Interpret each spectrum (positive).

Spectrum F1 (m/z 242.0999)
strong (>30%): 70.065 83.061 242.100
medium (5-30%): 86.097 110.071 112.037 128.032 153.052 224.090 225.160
[M+Na]+ of C9H17NO5; best candidate, uncertain: pantothenic acid, CC(C)(CO)C(O)C(=O)NCCC(=O)O. A better scan would help confirm this. Estimated probability 0.61. Eluted at 0.8 min.
Assigned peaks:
- 70.065 = C4H8N+
- 86.097 = C5H12N+
- 112.037 = C3H7NNaO2+
- 128.032 = C3H7NNaO3+
- 153.052 = C6H10NaO3+ loss of C3H7NO2
- 224.090 = C9H15NNaO4+ loss of H2O
- 242.100 = C9H17NNaO5+ (precursor)
Chance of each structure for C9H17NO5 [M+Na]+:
- pantothenic acid, CC(C)(CO)C(O)C(=O)NCCC(=O)O, p=0.61
- other, p=0.39

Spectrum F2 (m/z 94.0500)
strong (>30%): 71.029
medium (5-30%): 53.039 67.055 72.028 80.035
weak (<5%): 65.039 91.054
Tentative composition C2H8NO3+. Another ion of the same compound would help confirm this. Some main peaks are unassigned, so the spectrum may be mixed. Eluted at 0.9 min.

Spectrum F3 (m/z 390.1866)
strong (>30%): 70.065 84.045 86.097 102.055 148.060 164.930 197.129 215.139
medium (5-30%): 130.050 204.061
Tentatively Glu-Leu-Glu, CC(C)CC(NC(=O)C(N)CCC(=O)O)C(=O)NC(CCC(=O)O)C(=O)O or a related isomer (C16H27N3O8, [M+H]+). Class: Polypeptides. Estimated probability 0.59. Eluted at 0.9 min.
Assigned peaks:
- 70.065 = C4H8N+
- 84.045 = C4H6NO+
- 86.097 = C5H12N+
- 102.055 = C4H8NO2+
- 130.050 = C5H8NO3+
- 148.060 = C5H10NO4+
- 197.129 = C10H17N2O2+
- 204.061 = C6H10N3O5+
- 215.139 = C10H19N2O3+
Chance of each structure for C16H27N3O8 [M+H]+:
- Glu-Leu-Glu, CC(C)CC(NC(=O)C(N)CCC(=O)O)C(=O)NC(CCC(=O)O)C(=O)O, p=0.59
- Glu-Ile-Glu, CCC(C)C(NC(=O)C(N)CCC(=O)O)C(=O)NC(CCC(=O)O)C(=O)O, p=0.04
- other, p=0.37

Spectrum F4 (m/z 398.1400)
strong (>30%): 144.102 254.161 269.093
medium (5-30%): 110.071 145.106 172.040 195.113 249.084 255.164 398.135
Fragments with one fitting formula: 144.102 C7H14NO2+, 110.071 C5H8N3+. Eluted at 0.9 min.

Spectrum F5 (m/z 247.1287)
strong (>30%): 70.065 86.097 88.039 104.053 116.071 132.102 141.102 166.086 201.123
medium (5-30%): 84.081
Tentatively Asp-Ile, CCC(C)C(NC(=O)C(N)CC(=O)O)C(=O)O or a related isomer (C10H18N2O5, [M+H]+). Class: Carboxylic acids and derivatives. Estimated probability 0.63. Eluted at 0.9 min.
Assigned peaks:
- 70.065 = C4H8N+
- 84.081 = C5H10N+
- 86.097 = C5H12N+
- 88.039 = C3H6NO2+
- 116.071 = C5H10NO2+
- 132.102 = C6H14NO2+
- 141.102 = C7H13N2O+
- 166.086 = C9H12NO2+ loss of CH7NO3
- 201.123 = C9H17N2O3+ loss of CH2O2
Chance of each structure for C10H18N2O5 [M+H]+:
- Asp-Ile, CCC(C)C(NC(=O)C(N)CC(=O)O)C(=O)O, p=0.63
- aspartylleucine, CC(C)CC(NC(=O)C(N)CC(=O)O)C(=O)O, p=0.11
- other, p=0.26

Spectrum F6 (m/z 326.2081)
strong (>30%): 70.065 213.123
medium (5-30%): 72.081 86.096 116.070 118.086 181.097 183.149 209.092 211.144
Tentatively Ile-Pro-Pro, CCC(C)C(N)C(=O)N1CCCC1C(=O)N1CCCC1C(=O)O or a related isomer (C16H27N3O4, [M+H]+). Class: Polypeptides. Estimated probability 0.55. Eluted at 0.9 min.
Assigned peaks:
- 70.065 = C4H8N+
- 72.081 = C4H10N+
- 86.096 = C5H12N+
- 116.070 = C5H10NO2+
- 118.086 = C5H12NO2+
- 181.097 = C9H13N2O2+
- 183.149 = C10H19N2O+
- 209.092 = C10H13N2O3+
- 211.144 = C11H19N2O2+
- 213.123 = C10H17N2O3+
Chance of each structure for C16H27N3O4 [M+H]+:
- Ile-Pro-Pro, CCC(C)C(N)C(=O)N1CCCC1C(=O)N1CCCC1C(=O)O, p=0.55
- Leu-Pro-Pro, CC(C)CC(N)C(=O)N1CCCC1C(=O)N1CCCC1C(=O)O, p=0.13
- other, p=0.32

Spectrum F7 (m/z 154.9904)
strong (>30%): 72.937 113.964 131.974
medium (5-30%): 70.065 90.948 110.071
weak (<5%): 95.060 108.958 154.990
Likely inorganic or metal-containing ion. Estimated probability 0.80. Eluted at 0.9 min.

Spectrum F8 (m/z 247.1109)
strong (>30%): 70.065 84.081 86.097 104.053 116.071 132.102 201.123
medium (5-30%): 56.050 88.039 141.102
Tentatively Methionylproline, CSCCC(N)C(=O)N1CCCC1C(=O)O or a related isomer (C10H18N2O3S, [M+H]+). Class: Carboxylic acids and derivatives. Estimated probability 0.67. Eluted at 1.0 min.
Assigned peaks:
- 56.050 = C3H6N+
- 70.065 = C4H8N+
- 84.081 = C5H10N+
- 86.097 = C5H12N+
- 88.039 = C3H6NO2+
- 104.053 = C4H10NS+
- 116.071 = C5H10NO2+
- 132.102 = C6H14NO2+
- 141.102 = C7H13N2O+
- 201.123 = C9H17N2O3+ loss of CH2S
Chance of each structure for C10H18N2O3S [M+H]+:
- Methionylproline, CSCCC(N)C(=O)N1CCCC1C(=O)O, p=0.67
- other, p=0.33

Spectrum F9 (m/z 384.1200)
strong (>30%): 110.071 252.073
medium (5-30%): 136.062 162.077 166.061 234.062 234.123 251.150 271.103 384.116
Fragments with one fitting formula: 162.077 C7H8N5+, 136.062 C5H6N5+, 110.071 C5H8N3+. Often a marker: 110.071 (histidine immonium); isomers are possible. Eluted at 1.0 min.

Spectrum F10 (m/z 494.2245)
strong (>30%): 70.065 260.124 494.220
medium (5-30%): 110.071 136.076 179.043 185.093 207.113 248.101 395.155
Tentatively CC(NC(=O)CNC(=O)C(CO)NC(=O)C1CCCN1C(=O)C(N)Cc1ccc(O)cc1)C(=O)O or a related isomer (C22H31N5O8, [M+H]+). Class: Polypeptides. A better scan would help confirm this. Estimated probability 0.66. Eluted at 1.0 min.
Assigned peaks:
- 70.065 = C4H8N+
- 110.071 = C5H8N3+
- 136.076 = C8H10NO+
- 185.093 = C8H13N2O3+
- 207.113 = C11H15N2O2+
- 260.124 = C10H18N3O5+
- 395.155 = C17H23N4O7+ loss of C5H9NO
- 494.220 = C22H32N5O8+ (precursor)
Chance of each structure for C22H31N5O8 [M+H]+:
- CC(NC(=O)CNC(=O)C(CO)NC(=O)C1CCCN1C(=O)C(N)Cc1ccc(O)cc1)C(=O)O, p=0.66
- other, p=0.34

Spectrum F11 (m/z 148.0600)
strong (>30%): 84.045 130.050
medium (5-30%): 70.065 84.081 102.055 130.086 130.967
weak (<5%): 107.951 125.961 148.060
[M+H]+ of C5H9NO4; probably glutamic acid, NC(CCC(=O)O)C(=O)O or a near isomer. Class: Carboxylic acids and derivatives. Estimated probability 0.72. Eluted at 1.0 min.
Assigned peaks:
- 70.065 = C4H8N+ loss of CH2O4
- 84.045 = C4H6NO+ loss of CH2O2 + H2O
- 102.055 = C4H8NO2+ loss of CH2O2
- 130.050 = C5H8NO3+ loss of H2O
- 148.060 = C5H10NO4+ (precursor)
Chance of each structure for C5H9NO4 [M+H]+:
- glutamic acid, NC(CCC(=O)O)C(=O)O, p=0.45
- other, p=0.55

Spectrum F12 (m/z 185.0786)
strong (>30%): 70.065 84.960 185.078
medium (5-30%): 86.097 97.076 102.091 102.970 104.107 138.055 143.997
Fragments with one fitting formula: 138.055 C7H8NO2+. Eluted at 1.0 min.

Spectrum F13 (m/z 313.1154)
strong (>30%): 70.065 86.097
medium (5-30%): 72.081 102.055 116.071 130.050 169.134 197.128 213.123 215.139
Likely formula C12H22N2O5 ([M+K]+, ion C12H22KN2O5+). Another ion of the same compound would help confirm this. Estimated probability 0.73. Eluted at 1.0 min.
Assigned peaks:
- 70.065 = C4H8N+
- 72.081 = C4H10N+
- 86.097 = C5H12N+
- 102.055 = C4H8NO2+
- 116.071 = C5H10NO2+
- 130.050 = C5H8NO3+
- 169.134 = C9H17N2O+
- 197.128 = C10H17N2O2+
- 213.123 = C10H17N2O3+ loss of C2H5KO2
- 215.139 = C10H19N2O3+ loss of C2H3KO2

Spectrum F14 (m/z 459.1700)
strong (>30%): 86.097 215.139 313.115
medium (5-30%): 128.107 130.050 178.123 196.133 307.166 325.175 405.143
Fragments with one fitting formula: 130.050 C5H8NO3+, 128.107 C7H14NO+, 86.097 C5H12N+. Often a marker: 86.097 (leucine or isoleucine immonium); isomers are possible. Eluted at 1.0 min.

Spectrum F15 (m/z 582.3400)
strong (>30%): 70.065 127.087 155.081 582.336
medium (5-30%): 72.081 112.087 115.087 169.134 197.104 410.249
Fragments with one fitting formula: 169.134 C9H17N2O+, 155.081 C7H11N2O2+, 127.087 C6H11N2O+, 115.087 C5H11N2O+, 112.087 C5H10N3+, 72.081 C4H10N+, 70.065 C4H8N+. Often a marker: 70.065 (proline immonium); isomers are possible. Eluted at 1.0 min.

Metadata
Source: Escherichia coli
Acquired on: Q Exactive
Study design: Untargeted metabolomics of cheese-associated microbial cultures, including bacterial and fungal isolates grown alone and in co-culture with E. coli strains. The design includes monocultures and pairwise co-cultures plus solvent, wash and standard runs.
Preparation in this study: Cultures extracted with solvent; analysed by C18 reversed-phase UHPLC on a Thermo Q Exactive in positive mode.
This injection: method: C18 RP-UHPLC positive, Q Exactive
Data set: cheese cultures - Jan 2018
Tags: cheese, bacteria, fungi, untargeted
MassIVE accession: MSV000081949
